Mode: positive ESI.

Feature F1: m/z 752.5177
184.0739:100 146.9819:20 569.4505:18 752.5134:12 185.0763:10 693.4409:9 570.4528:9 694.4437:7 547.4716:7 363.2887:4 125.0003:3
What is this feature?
Ion formula probably C42H75NO8P+. (p = 0.50). tR 11.3 min.
Annotated peaks: 547.4716 = C35H63O4+; 694.4437 = C38H65NO8P+ (loss of C4H10); 752.5134 = C42H75NO8P+ (precursor)

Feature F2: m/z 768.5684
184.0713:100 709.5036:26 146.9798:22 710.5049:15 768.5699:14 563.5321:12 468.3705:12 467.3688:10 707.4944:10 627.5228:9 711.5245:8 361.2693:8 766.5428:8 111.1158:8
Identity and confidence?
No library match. No formula scored well. Low-mass fragments fit 111.1158 C8H15+. tR 11.4 min.

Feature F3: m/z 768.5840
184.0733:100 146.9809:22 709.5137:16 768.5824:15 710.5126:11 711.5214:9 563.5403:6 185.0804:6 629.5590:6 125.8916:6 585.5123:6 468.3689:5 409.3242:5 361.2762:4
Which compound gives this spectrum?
A weak lead: PC O-36:4, C44H82NO7P, [M+H]+. This scan alone may not settle the call. (p = 0.61). tR 11.6 min.
Annotated peaks: 185.0804 = C9H13O4+; 563.5403 = C37H71O3+; 629.5590 = C38H78O4P+; 709.5137 = C41H74O7P+ (loss of C3H9N); 710.5126 = C40H73NO7P+ (loss of C4H10); 768.5824 = C44H83NO7P+ (precursor)

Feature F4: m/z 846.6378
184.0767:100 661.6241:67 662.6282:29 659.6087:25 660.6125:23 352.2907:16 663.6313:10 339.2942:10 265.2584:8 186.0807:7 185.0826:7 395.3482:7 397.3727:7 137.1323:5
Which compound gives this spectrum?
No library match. No formula scored well. Low-mass fragments fit 137.1323 C10H17+. tR 11.6 min.

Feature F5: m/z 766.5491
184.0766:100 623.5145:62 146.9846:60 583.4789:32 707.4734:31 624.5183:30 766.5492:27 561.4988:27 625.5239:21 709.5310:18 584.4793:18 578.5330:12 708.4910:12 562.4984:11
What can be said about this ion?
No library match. No formula scored well. Neutral losses: C3H9N to 707.4734. tR 11.8 min.

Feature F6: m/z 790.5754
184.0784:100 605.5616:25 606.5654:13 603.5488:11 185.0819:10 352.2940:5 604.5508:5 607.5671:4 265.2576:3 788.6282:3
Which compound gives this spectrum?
Ion formula probably C46H81NO7P+. This scan alone may not settle the call. Some main peaks are unassigned, so the spectrum may be mixed. tR 11.9 min.

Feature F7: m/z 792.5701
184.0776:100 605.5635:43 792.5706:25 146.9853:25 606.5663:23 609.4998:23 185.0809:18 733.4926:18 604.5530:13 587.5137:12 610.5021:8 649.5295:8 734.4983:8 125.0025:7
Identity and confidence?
Ion formula probably C42H83NO10P+. tR 12.0 min.

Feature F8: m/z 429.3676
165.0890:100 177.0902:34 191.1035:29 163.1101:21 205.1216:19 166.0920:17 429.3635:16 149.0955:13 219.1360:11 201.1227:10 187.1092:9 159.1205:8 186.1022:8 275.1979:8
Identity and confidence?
Ion formula C29H49O2+; adduct and structure open. This scan alone may not settle the call. Some main peaks are unassigned, so the spectrum may be mixed. tR 12.1 min.

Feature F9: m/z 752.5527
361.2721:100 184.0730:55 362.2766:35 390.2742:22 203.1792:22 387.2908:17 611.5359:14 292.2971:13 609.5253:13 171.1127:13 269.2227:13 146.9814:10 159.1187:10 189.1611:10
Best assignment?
Ion formula probably C43H79NO7P+. This scan alone may not settle the call. (p = 0.85). tR 12.5 min.
Annotated peaks: 203.1792 = C15H23+; 292.2971 = C20H38N+; 361.2721 = C23H37O3+; 387.2908 = C25H39O3+; 390.2742 = C20H41NO4P+; 611.5359 = C41H71O3+

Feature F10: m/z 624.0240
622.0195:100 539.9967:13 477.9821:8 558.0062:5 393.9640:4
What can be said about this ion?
Likely inorganic or metal-containing ion. This scan alone may not settle the call. (p = 0.66). tR 12.5 min.

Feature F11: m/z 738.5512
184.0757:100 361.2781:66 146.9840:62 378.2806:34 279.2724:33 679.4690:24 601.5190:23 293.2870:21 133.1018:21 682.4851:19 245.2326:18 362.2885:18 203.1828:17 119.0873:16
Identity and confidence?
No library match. No formula scored well. Neutral losses: C4H8 to 682.4851. Low-mass fragments fit 133.1018 C10H13+. tR 12.6 min.

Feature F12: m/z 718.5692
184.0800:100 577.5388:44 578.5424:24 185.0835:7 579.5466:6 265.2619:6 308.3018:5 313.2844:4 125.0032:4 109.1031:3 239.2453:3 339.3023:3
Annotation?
Ion formula C40H81NO7P+; adduct and structure open. This scan alone may not settle the call. tR 12.6 min.

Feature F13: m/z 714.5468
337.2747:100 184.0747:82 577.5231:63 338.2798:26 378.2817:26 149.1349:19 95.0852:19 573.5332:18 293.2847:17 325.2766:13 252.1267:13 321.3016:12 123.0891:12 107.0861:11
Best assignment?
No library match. No formula scored well. Low-mass fragments fit 107.0861 C8H11+, 95.0852 C7H11+. tR 12.9 min.

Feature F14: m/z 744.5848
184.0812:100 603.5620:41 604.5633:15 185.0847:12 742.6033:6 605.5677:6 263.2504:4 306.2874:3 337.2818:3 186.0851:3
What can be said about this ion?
Ion formula probably C42H83NO7P+. This scan alone may not settle the call. tR 12.9 min.

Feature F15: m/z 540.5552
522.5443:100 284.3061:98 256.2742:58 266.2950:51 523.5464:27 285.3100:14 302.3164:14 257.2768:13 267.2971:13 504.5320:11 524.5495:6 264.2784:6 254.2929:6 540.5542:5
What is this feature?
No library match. No formula scored well. Neutral losses: H2O to 522.5443, 2 H2O to 504.5320. tR 13.0 min.

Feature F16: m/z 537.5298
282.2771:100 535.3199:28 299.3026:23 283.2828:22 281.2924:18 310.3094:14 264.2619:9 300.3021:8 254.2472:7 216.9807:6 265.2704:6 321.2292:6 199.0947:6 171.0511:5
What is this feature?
[M+H]+ of C34H68N2O2; a weak lead is N-[2-(hexadecanoylamino)ethyl]hexadecanamide, CCCCCCCCCCCCCCCC(=O)NCCNC(=O)CCCCCCCCCCCCCCC or something close to it. This scan alone may not settle the call. (p = 0.62). tR 13.2 min.
Annotated peaks: 254.2472 = C16H32NO+; 281.2924 = C18H37N2+; 282.2771 = C18H36NO+; 310.3094 = C20H40NO+
Candidates for C34H68N2O2 [M+H]+, with the chance of each: N-[2-(hexadecanoylamino)ethyl]hexadecanamide, CCCCCCCCCCCCCCCC(=O)NCCNC(=O)CCCCCCCCCCCCCCC (0.62); not listed (0.38)

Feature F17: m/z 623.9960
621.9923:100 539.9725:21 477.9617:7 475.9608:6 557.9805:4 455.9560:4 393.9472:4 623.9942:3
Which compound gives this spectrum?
Likely inorganic or metal-containing ion. (p = 0.80). tR 13.8 min.

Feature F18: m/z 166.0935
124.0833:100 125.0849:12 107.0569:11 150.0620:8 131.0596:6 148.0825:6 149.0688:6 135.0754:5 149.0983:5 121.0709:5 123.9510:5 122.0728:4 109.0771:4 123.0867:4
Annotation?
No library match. Ranked ion formulas (unconfirmed): C6H13N3NaO+ (score 0.09, explains 41%). Neutral losses: C2H2O to 124.0833. tR 16.2 min.

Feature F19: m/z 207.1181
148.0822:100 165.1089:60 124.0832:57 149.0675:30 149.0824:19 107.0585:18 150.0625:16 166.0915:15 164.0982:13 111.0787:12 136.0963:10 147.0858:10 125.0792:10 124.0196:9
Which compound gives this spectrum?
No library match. No formula scored well. Neutral losses: C2H2O to 165.1089. tR 16.2 min.

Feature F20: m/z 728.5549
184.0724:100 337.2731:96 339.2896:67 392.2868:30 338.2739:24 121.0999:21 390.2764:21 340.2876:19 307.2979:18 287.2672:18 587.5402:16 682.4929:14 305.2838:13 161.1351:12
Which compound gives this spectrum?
Ion formula probably C41H79NO7P+. (p = 0.87). tR 16.3 min.
Annotated peaks: 121.0999 = C9H13+; 305.2838 = C21H37O+; 307.2979 = C21H39O+; 337.2731 = C21H37O3+; 339.2896 = C21H39O3+; 587.5402 = C39H71O3+

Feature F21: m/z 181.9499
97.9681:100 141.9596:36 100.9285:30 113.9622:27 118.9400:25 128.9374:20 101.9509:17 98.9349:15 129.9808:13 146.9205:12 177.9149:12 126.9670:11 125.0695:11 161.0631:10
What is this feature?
Likely inorganic or metal-containing ion. This scan alone may not settle the call. (p = 0.78). tR 16.8 min.

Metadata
Organism: Homo sapiens
Instrument: maXis
Study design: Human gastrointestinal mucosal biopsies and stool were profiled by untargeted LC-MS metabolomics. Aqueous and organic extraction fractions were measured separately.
Sample: material: gastrointestinal mucosal biopsy or stool; method: organic extract, maXis
Data set: Human dataset
Keywords: Human, Gastrointestinal tract
